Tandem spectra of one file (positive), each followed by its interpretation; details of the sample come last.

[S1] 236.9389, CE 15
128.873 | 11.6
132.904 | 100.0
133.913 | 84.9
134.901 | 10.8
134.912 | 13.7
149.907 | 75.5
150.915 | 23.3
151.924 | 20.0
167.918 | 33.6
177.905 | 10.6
Reads as inorganic or metal-containing ion. It comes off at 843 s.

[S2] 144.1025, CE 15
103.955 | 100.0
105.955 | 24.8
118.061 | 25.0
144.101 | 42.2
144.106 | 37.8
Ion formula probably C7H14NO2+. Much of the strong signal is not assigned to this ion. It comes off at 729 s.

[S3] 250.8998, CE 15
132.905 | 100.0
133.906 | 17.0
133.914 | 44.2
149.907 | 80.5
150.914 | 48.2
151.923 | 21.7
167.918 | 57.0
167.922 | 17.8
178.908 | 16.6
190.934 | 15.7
Reads as inorganic or metal-containing ion. It comes off at 868 s.

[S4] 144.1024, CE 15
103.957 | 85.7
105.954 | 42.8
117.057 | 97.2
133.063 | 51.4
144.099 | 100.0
Ion formula probably C7H14NO2+. It comes off at 750 s.

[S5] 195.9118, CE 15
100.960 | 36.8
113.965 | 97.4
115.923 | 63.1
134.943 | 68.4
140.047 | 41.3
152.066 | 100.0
Reads as inorganic or metal-containing ion. This scan alone may not settle the call. It comes off at 812 s.

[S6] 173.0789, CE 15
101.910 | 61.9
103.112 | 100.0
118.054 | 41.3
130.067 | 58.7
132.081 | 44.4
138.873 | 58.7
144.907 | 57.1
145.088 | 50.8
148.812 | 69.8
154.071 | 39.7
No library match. No formula scored well. It comes off at 752 s.

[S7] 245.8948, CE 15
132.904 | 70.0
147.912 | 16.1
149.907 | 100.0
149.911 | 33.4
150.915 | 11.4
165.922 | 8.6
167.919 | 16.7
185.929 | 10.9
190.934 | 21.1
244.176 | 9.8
Reads as inorganic or metal-containing ion. It comes off at 865 s.

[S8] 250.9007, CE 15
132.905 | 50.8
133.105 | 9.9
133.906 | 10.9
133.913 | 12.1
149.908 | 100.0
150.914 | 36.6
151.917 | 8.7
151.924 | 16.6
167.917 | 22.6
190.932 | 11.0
Reads as inorganic or metal-containing ion. It comes off at 849 s.

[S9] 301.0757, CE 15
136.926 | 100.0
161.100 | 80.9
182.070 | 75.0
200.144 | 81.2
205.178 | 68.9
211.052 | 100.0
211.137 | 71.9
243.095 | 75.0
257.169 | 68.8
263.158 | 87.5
Ion formula probably C18H15NaOP+. Another ion of the same compound would help confirm this. Much of the strong signal is not assigned to this ion. The spectrum may be mixed. It comes off at 770 s.

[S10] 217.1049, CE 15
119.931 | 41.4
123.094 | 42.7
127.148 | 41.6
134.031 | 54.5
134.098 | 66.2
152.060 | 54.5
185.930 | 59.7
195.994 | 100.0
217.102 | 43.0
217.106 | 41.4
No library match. No formula scored well. It comes off at 741 s.

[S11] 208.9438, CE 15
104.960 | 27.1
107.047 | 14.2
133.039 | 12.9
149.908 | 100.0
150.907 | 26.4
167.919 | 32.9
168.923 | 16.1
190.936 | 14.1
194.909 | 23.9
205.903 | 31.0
Reads as inorganic or metal-containing ion. This scan alone may not settle the call. It comes off at 821 s.

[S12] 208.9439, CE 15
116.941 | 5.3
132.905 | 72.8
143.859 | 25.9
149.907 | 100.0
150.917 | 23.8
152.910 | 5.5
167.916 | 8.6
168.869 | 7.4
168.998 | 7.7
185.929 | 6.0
Reads as inorganic or metal-containing ion. It comes off at 838 s.

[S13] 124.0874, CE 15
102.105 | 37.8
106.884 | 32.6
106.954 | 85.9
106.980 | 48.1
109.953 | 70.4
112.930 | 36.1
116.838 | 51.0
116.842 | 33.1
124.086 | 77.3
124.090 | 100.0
Ion formula probably C6H10N3+. This scan alone may not settle the call. Much of the strong signal is not assigned to this ion. It comes off at 760 s.

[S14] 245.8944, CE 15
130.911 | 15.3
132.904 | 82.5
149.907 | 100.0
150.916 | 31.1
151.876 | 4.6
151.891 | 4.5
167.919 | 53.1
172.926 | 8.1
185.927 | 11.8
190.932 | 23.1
Reads as inorganic or metal-containing ion. It comes off at 845 s.

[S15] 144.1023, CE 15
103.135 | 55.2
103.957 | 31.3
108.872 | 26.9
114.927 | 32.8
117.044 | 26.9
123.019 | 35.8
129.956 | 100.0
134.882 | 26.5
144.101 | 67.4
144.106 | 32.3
Ion formula C7H14NO2+; adduct and structure open. This scan alone may not settle the call. Much of the strong signal is not assigned to this ion. It comes off at 780 s.

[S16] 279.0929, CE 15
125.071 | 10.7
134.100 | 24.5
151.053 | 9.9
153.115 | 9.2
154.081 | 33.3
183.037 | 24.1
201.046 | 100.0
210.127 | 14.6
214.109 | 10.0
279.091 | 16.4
[M+H]+ of C18H15OP; a weak lead is Triphenylphosphine oxide, O=P(c1ccccc1)(c1ccccc1)c1ccccc1 or something close to it. Likely class: Benzene and substituted derivatives. It comes off at 781 s.
Annotated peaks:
  201.046: C12H10OP+ (loss of C6H6)
  279.091: C18H16OP+ precursor
Ranked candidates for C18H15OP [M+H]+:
  Triphenylphosphine oxide, O=P(c1ccccc1)(c1ccccc1)c1ccccc1 47%
  3-phenyl-1,2-dihydrobenzo[e]phosphindole 3-oxide, O=P1(c2ccccc2)CCc2c1ccc1ccccc21 5%
  none of these 48%

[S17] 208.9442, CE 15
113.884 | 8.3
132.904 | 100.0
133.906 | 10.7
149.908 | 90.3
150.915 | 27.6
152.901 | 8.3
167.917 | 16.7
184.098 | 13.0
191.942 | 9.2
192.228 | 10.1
Reads as inorganic or metal-containing ion. It comes off at 874 s.

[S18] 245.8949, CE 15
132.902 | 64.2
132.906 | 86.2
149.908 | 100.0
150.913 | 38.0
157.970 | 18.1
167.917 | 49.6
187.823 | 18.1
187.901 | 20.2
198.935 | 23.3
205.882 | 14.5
Reads as inorganic or metal-containing ion. This scan alone may not settle the call. It comes off at 881 s.

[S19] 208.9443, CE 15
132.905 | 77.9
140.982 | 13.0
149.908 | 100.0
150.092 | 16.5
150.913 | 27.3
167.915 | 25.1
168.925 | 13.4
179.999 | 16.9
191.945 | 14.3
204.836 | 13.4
Reads as inorganic or metal-containing ion. It comes off at 893 s.

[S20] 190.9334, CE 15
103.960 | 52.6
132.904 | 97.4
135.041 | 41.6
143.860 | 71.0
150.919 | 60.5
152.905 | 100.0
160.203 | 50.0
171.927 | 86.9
Reads as inorganic or metal-containing ion. This scan alone may not settle the call. It comes off at 873 s.

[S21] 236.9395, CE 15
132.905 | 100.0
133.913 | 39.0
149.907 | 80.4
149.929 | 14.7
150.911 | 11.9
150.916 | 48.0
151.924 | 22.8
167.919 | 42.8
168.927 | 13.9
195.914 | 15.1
Reads as inorganic or metal-containing ion. It comes off at 876 s.

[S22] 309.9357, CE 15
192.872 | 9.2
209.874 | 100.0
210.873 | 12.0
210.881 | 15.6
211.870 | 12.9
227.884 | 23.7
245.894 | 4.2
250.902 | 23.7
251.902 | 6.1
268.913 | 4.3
Reads as inorganic or metal-containing ion. It comes off at 877 s.

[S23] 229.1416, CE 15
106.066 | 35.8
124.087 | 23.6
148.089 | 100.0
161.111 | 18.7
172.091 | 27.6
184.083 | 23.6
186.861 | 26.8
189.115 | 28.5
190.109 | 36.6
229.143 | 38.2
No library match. No formula scored well. Mass differences fit C2H7N to 184.083. Low-mass fragments fit 106.066 C7H8N+. It comes off at 797 s.

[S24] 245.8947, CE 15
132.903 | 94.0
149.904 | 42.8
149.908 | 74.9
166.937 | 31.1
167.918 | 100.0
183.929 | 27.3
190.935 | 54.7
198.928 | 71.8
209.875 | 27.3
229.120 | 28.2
Reads as inorganic or metal-containing ion. This scan alone may not settle the call. It comes off at 900 s.

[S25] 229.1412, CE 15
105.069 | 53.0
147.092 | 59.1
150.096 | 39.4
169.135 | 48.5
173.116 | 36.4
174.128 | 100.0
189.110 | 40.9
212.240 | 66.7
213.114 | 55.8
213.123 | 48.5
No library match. No formula scored well. It comes off at 764 s.

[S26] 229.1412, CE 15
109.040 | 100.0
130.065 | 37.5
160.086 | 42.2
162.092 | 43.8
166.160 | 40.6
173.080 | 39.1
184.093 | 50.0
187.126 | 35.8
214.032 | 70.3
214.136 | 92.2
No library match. No formula scored well. Mass differences fit C4H8 to 173.080. It comes off at 733 s.

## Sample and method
Instrument: Waters SYNAPT G2-S
